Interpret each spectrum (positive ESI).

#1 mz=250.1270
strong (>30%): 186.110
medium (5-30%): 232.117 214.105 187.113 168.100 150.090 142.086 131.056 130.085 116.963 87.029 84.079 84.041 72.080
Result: Ion formula probably C10H20NO6+. A better scan would help confirm this. Elutes at 21 s.

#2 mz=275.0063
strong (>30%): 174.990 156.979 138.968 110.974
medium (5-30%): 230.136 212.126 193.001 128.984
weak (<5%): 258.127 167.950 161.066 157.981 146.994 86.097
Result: Likely metal adduct ion. Estimated probability 0.84. Elutes at 22 s.

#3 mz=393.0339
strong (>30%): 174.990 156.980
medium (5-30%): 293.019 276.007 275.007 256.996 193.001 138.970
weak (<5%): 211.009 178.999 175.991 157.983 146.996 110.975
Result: Tentative formulas, best first: C11H13N4O10S+ (95% of fragment height); C12H14N2O11P+ (94% of fragment height). Elutes at 23 s.

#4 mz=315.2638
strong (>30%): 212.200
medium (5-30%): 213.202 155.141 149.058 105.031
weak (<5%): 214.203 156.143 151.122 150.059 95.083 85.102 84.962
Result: [M+H]+ of C17H34N2O3; best candidate, uncertain: 2-[3-(decanoylamino)propyl-dimethylazaniumyl]acetate, CCCCCCCCCC(=O)NCCC[N+](C)(C)CC(=O)[O-]. Estimated probability 0.52. Elutes at 269 s.
Candidates for C17H34N2O3 [M+H]+, with the chance of each: 2-[3-(decanoylamino)propyl-dimethylazaniumyl]acetate, CCCCCCCCCC(=O)NCCC[N+](C)(C)CC(=O)[O-] (0.52); not listed (0.48)
Peak formulas, by exact mass: m/z 85.102 C6H13+; m/z 105.031 C2H5N2O3+; m/z 149.058 C9H9O2+ loss of C8H26N2O; m/z 212.200 C13H26NO+ loss of C4H9NO2

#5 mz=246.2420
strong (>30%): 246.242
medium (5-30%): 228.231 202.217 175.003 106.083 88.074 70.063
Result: Ion formula C14H32NO2+; adduct and structure open. A better scan would help confirm this. Estimated probability 0.97. Elutes at 271 s.
Peak formulas, by exact mass: m/z 202.217 C12H28NO+ loss of C2H4O; m/z 228.231 C14H30NO+ loss of H2O; m/z 246.242 precursor

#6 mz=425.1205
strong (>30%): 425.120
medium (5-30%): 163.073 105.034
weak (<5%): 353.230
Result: Ion formula probably C21H22NaO8+. Estimated probability 0.59. Elutes at 304 s.
Peak formulas, by exact mass: m/z 105.034 C7H5O+; m/z 163.073 C8H12NaO2+; m/z 425.120 precursor

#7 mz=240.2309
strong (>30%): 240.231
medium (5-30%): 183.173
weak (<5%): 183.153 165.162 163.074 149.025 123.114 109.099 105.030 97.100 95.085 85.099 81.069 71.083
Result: Ion formula C15H30NO+; adduct and structure open. A better scan would help confirm this. Estimated probability 0.98. Elutes at 307 s.
Peak formulas, by exact mass: m/z 81.069 C6H9+ loss of C9H21NO; m/z 95.085 C7H11+ loss of C8H19NO; m/z 97.100 C7H13+ loss of C8H17NO; m/z 165.162 C12H21+ loss of C3H9NO; m/z 183.173 C12H23O+ loss of C3H7N; m/z 240.231 precursor

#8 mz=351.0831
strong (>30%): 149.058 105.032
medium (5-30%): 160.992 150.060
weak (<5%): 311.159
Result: Likely formula C18H16O6 ([M+Na]+, ion C18H16NaO6+). A better scan would help confirm this. Estimated probability 0.88. Elutes at 362 s.

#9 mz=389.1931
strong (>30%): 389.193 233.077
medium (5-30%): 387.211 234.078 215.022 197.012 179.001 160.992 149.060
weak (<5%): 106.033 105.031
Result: Ion formula probably C20H30NaO6+. A better scan would help confirm this. Estimated probability 0.72. Elutes at 363 s.
Peak formulas, by exact mass: m/z 105.031 C5H6NaO+; m/z 149.060 C9H9O2+; m/z 233.077 C11H14NaO4+ loss of C9H16O2; m/z 389.193 precursor

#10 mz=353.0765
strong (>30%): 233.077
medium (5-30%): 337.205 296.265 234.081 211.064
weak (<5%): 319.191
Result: Ion formula probably C18H18KO5+. A better scan would help confirm this. Much of the strong signal is not assigned to this ion. Elutes at 367 s.

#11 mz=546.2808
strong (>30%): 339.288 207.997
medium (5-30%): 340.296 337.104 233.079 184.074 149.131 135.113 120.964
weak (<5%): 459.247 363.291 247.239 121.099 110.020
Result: Likely formula C24H46NO9P ([M+Na]+, ion C24H46NNaO9P+). Estimated probability 0.94. Elutes at 381 s.
Peak formulas, by exact mass: m/z 110.020 C3H5NNaO2+; m/z 340.296 C22H39NNa+

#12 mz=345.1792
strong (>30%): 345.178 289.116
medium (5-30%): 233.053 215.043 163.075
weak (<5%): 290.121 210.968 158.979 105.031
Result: Likely formula C15H31O5P ([M+Na]+, ion C15H31NaO5P+). Estimated probability 0.78. Elutes at 384 s.
Candidates for C15H31O5P [M+Na]+, with the chance of each: butyl 3-dibutoxyphosphorylpropanoate, CCCCOC(=O)CCP(=O)(OCCCC)OCCCC (0.46); butyl 2-dibutoxyphosphorylpropanoate, CCCCOC(=O)C(C)P(=O)(OCCCC)OCCCC (0.07); not listed (0.47)
Peak formulas, by exact mass: m/z 215.043 C7H13NaO4P+ loss of C8H18O; m/z 233.053 C7H15NaO5P+ loss of C8H16; m/z 289.116 C11H23NaO5P+ loss of C4H8; m/z 345.178 precursor

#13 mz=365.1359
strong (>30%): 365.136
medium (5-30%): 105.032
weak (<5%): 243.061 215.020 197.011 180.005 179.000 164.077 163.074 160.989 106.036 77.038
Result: [M+Na]+ of C20H22O5; best candidate, uncertain: Di(propylene glycol) dibenzoate, CC(COCC(C)OC(=O)c1ccccc1)OC(=O)c1ccccc1. Estimated probability 0.54. Elutes at 392 s.
Candidates for C20H22O5 [M+Na]+, with the chance of each: Di(propylene glycol) dibenzoate, CC(COCC(C)OC(=O)c1ccccc1)OC(=O)c1ccccc1 (0.54); 2-(2-benzoyloxypropoxy)propyl benzoate, CC(COC(=O)c1ccccc1)OCC(C)OC(=O)c1ccccc1 (0.16); 2-(1-benzoyloxypropan-2-yloxy)propyl benzoate, CC(COC(=O)c1ccccc1)OC(C)COC(=O)c1ccccc1 (0.07); not listed (0.23)
Peak formulas, by exact mass: m/z 77.038 C6H5+; m/z 243.061 C12H12NaO4+ loss of C8H10O; m/z 365.136 precursor

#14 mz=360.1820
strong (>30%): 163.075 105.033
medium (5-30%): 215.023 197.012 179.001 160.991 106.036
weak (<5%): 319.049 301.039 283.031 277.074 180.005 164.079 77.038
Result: [M+NH4]+ of C20H22O5; best candidate, uncertain: Di(propylene glycol) dibenzoate, CC(COCC(C)OC(=O)c1ccccc1)OC(=O)c1ccccc1. Estimated probability 0.59. Elutes at 405 s.
Candidates for C20H22O5 [M+NH4]+, with the chance of each: Di(propylene glycol) dibenzoate, CC(COCC(C)OC(=O)c1ccccc1)OC(=O)c1ccccc1 (0.59); 2-(2-benzoyloxypropoxy)propyl benzoate, CC(COC(=O)c1ccccc1)OCC(C)OC(=O)c1ccccc1 (0.14); 2-(1-benzoyloxypropan-2-yloxy)propyl benzoate, CC(COC(=O)c1ccccc1)OC(C)COC(=O)c1ccccc1 (0.06); 3-(3-benzoyloxypropoxy)propyl benzoate, O=C(OCCCOCCCOC(=O)c1ccccc1)c1ccccc1 (0.04); not listed (0.17)
Peak formulas, by exact mass: m/z 105.033 C7H5O+; m/z 163.075 C10H11O2+ loss of C10H15NO3

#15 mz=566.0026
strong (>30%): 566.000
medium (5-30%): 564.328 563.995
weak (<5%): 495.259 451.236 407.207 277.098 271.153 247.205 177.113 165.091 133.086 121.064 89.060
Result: Small ions: 89.060 C4H9O2+. Elutes at 408 s.

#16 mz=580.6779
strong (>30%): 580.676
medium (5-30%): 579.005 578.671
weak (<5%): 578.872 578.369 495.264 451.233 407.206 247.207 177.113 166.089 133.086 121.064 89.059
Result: Small ions: 89.059 C4H9O2+. Elutes at 409 s.

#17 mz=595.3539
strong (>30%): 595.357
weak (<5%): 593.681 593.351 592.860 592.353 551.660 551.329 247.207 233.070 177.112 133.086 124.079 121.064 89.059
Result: Small ions: 89.059 C4H9O2+. Elutes at 409 s.

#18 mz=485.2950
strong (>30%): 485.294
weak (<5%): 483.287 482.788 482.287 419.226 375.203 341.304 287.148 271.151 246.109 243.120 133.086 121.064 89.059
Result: Small ions: 89.059 C4H9O2+. Elutes at 418 s.

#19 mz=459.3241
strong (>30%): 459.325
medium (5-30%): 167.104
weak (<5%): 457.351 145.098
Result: Ion formula probably C30H44NaO2+. This ion alone may not settle the call. Estimated probability 0.89. Elutes at 534 s.
Peak formulas, by exact mass: m/z 167.104 C8H16NaO2+; m/z 459.325 precursor

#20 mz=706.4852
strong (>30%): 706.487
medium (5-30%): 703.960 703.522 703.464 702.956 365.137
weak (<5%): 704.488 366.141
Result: Ion formula probably C40H69NO7P+. A better scan would help confirm this. Elutes at 543 s.

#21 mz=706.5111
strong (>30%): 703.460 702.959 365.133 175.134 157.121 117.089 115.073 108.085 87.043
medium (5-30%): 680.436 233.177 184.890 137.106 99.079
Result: Small ions: 87.043 C4H7O2+. Elutes at 551 s.

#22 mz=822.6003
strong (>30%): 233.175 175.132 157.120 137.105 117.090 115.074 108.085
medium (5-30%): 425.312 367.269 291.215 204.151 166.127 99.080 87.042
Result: Small ions: 87.042 C4H7O2+. Elutes at 605 s.

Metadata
Source: Homo sapiens
MS platform: maXis
Material: rectal swab
Clinical group: pregnant
Treatment: after probiotic supplement
Method: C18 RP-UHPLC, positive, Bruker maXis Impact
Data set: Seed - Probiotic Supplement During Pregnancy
Keywords: vaginal swabs, rectal swabs, urine, probiotic, pregnant
